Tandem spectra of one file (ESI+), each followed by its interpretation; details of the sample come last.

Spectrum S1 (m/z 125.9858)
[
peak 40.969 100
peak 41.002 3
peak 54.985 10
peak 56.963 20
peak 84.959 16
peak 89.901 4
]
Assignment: Likely inorganic or metal-containing ion. Retention 60 s.

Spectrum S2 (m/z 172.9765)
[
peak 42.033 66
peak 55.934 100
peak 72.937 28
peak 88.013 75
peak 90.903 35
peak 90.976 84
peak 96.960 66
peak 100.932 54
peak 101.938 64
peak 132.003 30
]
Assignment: Likely inorganic or metal-containing ion. Retention 61 s.

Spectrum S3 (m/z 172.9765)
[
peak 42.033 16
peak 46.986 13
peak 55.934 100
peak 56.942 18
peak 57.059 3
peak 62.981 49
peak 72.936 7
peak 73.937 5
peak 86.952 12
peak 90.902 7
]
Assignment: Likely inorganic or metal-containing ion. Retention 61 s.

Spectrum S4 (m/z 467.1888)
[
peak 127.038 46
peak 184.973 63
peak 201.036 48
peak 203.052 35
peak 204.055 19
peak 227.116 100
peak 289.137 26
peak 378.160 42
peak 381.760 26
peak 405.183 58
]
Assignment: Tentative composition C21H32NaO10+. A better scan would help confirm this. Some main peaks are unassigned, so the spectrum may be mixed. Retention 62 s.

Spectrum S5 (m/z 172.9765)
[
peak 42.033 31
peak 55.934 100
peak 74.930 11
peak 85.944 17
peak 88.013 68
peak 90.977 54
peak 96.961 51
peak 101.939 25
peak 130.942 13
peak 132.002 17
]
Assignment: Likely inorganic or metal-containing ion. Retention 63 s.

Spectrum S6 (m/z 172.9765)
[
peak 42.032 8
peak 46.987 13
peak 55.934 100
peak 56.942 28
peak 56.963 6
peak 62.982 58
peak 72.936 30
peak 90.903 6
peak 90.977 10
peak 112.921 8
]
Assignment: Likely inorganic or metal-containing ion. Retention 63 s.

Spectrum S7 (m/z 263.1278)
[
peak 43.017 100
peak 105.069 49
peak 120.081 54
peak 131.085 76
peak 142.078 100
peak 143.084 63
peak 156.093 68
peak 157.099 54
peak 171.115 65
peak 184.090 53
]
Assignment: Neutral losses: C5H8O4 to 131.085. Small ions: 131.085 C10H11+, 120.081 C8H10N+, 105.069 C8H9+, 43.017 C2H3O+. Often a marker: 120.081 (phenylalanine immonium); isomers are possible. Formula: undetermined. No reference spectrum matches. Retention 64 s.

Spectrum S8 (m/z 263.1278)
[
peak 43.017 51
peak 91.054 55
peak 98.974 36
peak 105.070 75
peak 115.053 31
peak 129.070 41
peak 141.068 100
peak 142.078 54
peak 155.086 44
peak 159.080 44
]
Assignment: Small ions: 155.086 C12H11+, 129.070 C10H9+, 115.053 C9H7+, 105.070 C8H9+, 91.054 C7H7+, 43.017 C2H3O+. Often a marker: 91.054 (benzyl or tropylium); isomers are possible. Formula: undetermined. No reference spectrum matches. Retention 64 s.

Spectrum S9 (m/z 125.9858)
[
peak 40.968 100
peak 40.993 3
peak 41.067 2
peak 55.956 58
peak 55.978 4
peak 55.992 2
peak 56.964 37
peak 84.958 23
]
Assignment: Likely inorganic or metal-containing ion. Retention 65 s.

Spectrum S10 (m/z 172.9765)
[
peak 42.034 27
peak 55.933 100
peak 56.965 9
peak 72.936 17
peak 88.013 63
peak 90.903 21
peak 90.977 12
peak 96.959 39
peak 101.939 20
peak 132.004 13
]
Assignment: Likely inorganic or metal-containing ion. Retention 65 s.

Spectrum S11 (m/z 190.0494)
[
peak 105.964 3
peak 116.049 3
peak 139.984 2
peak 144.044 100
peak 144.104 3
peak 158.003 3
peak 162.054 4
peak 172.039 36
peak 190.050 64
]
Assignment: [M+H]+ of C10H7NO3, probably Kynurenic acid, O=C(O)c1cc(=O)c2ccccc2[nH]1. Retention 67 s.
Peak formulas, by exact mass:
- 190.050: C10H8NO3+ precursor
- 172.039: C10H6NO2+
- 162.054: C9H8NO2+
- 144.044: C9H6NO+
Possible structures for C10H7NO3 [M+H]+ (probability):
- Kynurenic acid, O=C(O)c1cc(=O)c2ccccc2[nH]1: 0.78
- 8-hydroxy-2-quinolinecarboxylic acid, O=C(O)c1ccc2cccc(O)c2n1: 0.04
- none of these: 0.18

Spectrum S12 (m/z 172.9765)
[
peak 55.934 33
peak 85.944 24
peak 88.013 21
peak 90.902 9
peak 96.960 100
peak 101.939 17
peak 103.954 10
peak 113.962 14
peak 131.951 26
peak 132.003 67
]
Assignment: Likely inorganic or metal-containing ion. Retention 68 s.

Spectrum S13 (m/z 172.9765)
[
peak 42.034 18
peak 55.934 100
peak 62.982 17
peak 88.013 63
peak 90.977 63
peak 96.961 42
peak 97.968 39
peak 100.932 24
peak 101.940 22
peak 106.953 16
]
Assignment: Likely inorganic or metal-containing ion. Retention 68 s.

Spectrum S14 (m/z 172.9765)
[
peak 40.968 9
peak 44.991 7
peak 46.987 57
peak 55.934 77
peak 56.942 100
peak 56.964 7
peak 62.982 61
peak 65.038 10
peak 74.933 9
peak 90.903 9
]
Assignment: Likely inorganic or metal-containing ion. Retention 68 s.

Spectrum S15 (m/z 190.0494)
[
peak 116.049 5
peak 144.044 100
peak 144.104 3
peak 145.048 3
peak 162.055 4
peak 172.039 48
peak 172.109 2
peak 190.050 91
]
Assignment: [M+H]+ of C10H7NO3, probably Kynurenic acid, O=C(O)c1cc(=O)c2ccccc2[nH]1. Retention 69 s.
Peak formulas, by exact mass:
- 190.050: C10H8NO3+ precursor
- 172.039: C10H6NO2+
- 144.044: C9H6NO+
- 116.049: C8H6N+
Possible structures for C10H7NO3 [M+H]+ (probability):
- Kynurenic acid, O=C(O)c1cc(=O)c2ccccc2[nH]1: 0.78
- 8-hydroxy-2-quinolinecarboxylic acid, O=C(O)c1ccc2cccc(O)c2n1: 0.04
- none of these: 0.18

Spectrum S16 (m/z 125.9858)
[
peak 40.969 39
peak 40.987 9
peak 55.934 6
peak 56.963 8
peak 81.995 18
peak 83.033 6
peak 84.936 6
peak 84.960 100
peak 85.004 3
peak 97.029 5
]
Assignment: Likely inorganic or metal-containing ion. Retention 71 s.

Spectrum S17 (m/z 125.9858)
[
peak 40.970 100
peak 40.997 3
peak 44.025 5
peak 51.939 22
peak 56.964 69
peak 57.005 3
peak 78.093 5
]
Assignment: Likely inorganic or metal-containing ion. Retention 71 s.

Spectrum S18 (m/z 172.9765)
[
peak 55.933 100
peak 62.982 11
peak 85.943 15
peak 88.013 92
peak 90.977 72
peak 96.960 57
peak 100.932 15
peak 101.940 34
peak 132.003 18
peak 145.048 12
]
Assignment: Likely inorganic or metal-containing ion. Retention 72 s.

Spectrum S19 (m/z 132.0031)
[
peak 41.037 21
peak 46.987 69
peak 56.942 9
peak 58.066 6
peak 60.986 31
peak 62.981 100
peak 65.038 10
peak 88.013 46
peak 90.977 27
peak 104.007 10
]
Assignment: Likely inorganic or metal-containing ion. Retention 72 s.

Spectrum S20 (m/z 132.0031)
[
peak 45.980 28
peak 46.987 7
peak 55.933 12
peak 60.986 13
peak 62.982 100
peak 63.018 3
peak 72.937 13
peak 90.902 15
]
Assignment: Likely inorganic or metal-containing ion. Retention 72 s.

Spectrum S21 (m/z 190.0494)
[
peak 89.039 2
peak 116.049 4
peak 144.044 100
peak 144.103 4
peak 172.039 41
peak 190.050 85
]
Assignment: [M+H]+ of C10H7NO3, probably Kynurenic acid, O=C(O)c1cc(=O)c2ccccc2[nH]1. Retention 73 s.
Peak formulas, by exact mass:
- 190.050: C10H8NO3+ precursor
- 172.039: C10H6NO2+
- 144.044: C9H6NO+
Possible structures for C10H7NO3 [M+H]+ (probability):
- Kynurenic acid, O=C(O)c1cc(=O)c2ccccc2[nH]1: 0.78
- 8-hydroxy-2-quinolinecarboxylic acid, O=C(O)c1ccc2cccc(O)c2n1: 0.04
- none of these: 0.18

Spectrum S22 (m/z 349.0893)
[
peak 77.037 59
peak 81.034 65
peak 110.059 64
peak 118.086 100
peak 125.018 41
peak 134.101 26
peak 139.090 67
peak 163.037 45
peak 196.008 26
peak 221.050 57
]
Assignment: Ion formula C15H18NaO8+; adduct and structure open. A better scan would help confirm this. Some main peaks are unassigned, so the spectrum may be mixed. Retention 74 s.

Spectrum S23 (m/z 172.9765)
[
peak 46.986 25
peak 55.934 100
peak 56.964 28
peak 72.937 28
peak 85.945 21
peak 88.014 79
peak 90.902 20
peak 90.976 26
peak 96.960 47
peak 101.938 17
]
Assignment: Likely inorganic or metal-containing ion. Retention 74 s.

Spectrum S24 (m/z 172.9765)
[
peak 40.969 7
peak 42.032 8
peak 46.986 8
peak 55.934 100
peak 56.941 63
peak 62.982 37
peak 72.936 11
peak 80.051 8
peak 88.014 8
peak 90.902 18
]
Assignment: Likely inorganic or metal-containing ion. Retention 74 s.

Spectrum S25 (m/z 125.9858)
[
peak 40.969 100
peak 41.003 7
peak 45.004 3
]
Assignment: Likely inorganic or metal-containing ion. A better scan would help confirm this. Retention 75 s.

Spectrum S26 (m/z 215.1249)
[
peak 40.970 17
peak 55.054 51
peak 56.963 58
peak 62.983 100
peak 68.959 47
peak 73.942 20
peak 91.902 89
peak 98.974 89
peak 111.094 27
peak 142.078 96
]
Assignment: Formula: undetermined. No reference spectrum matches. Retention 78 s.

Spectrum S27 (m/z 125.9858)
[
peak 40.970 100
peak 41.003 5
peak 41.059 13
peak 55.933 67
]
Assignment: Likely inorganic or metal-containing ion. A better scan would help confirm this. Retention 79 s.

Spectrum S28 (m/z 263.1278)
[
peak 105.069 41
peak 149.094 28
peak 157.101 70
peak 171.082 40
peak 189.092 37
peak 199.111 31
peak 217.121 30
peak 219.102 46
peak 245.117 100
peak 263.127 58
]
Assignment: Likely formula C15H18O4 ([M+H]+, ion C15H19O4+). Retention 81 s.
Peak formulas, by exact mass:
- 263.127: C15H19O4+ precursor
- 245.117: C15H17O3+
- 219.102: C13H15O3+
- 217.121: C14H17O2+
- 199.111: C14H15O+
- 157.101: C12H13+
- 105.069: C8H9+

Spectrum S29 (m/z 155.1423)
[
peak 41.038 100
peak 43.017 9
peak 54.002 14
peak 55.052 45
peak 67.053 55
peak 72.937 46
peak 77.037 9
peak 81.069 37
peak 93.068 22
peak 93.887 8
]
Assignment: Likely formula C10H18O ([M+H]+, ion C10H19O+). Retention 87 s.
Peak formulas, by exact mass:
- 81.069: C6H9+
- 67.053: C5H7+
- 43.017: C2H3O+
- 41.038: C3H5+
Possible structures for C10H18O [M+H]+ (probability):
- cyclohexanone, 4-(1,1-dimethylethyl)-, CC(C)(C)C1CCC(=O)CC1: 0.13
- menthone, CC1CCC(C(C)C)C(=O)C1: 0.05
- Alpha-Terpineol, CC1=CCC(C(C)(C)O)CC1: 0.04
- none of these: 0.78

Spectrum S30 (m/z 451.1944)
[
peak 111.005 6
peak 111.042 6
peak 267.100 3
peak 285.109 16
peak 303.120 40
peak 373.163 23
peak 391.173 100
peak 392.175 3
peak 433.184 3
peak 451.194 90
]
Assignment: Tentative composition C21H32NaO9+. A better scan would help confirm this. Retention 90 s.
Peak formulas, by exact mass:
- 451.194: C21H32NaO9+ precursor
- 391.173: C19H28NaO7+
- 303.120: C15H20NaO5+
- 285.109: C15H18NaO4+
- 111.042: C4H8NaO2+
- 111.005: C3H4NaO3+

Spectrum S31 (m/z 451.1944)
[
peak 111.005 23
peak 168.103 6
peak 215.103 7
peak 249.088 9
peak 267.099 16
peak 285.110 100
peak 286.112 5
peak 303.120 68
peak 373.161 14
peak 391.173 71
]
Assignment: Tentative composition C21H32NaO9+. A better scan would help confirm this. Retention 90 s.
Peak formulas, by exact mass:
- 391.173: C19H28NaO7+
- 373.161: C19H26NaO6+
- 303.120: C15H20NaO5+
- 285.110: C15H18NaO4+
- 215.103: C12H16NaO2+
- 111.005: C3H4NaO3+

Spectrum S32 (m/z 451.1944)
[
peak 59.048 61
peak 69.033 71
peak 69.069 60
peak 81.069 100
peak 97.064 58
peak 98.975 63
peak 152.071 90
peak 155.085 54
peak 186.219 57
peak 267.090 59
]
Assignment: Likely formula C21H32O9 ([M+Na]+, ion C21H32NaO9+). A better scan would help confirm this. Retention 90 s.
Peak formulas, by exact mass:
- 155.085: C12H11+
- 97.064: C6H9O+
- 81.069: C6H9+
- 69.069: C5H9+
- 69.033: C4H5O+
- 59.048: C3H7O+

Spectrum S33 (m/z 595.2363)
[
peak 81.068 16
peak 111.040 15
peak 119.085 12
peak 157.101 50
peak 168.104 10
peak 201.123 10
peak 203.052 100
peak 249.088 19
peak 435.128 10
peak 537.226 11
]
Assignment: Likely formula C27H40O13 ([M+Na]+, ion C27H40NaO13+). A better scan would help confirm this. Retention 92 s.
Peak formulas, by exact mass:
- 537.226: C25H38NaO11+
- 435.128: C19H24NaO10+
- 249.088: C15H14NaO2+
- 203.052: C6H12NaO6+
- 201.123: C12H18NaO+
- 157.101: C12H13+
- 119.085: C9H11+
- 111.040: C4H8NaO2+

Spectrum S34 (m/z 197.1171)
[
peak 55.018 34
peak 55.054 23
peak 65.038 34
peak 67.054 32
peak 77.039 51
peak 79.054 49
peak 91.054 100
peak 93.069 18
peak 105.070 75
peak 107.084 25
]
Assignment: Likely formula C11H16O3 ([M+H]+, ion C11H17O3+). Retention 92 s.
Peak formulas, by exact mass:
- 105.070: C8H9+
- 93.069: C7H9+
- 91.054: C7H7+
- 79.054: C6H7+
- 77.039: C6H5+
- 67.054: C5H7+
- 65.038: C5H5+
- 55.054: C4H7+
- 55.018: C3H3O+
Possible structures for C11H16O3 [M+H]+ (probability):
- Loliolide, CC1(C)CC(O)CC2(C)OC(=O)C=C12: 0.14
- none of these: 0.86

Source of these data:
Species: Thapsia garganica
Preparation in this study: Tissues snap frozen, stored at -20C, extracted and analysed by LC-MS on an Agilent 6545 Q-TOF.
Title: Thapsia Chemical Defense
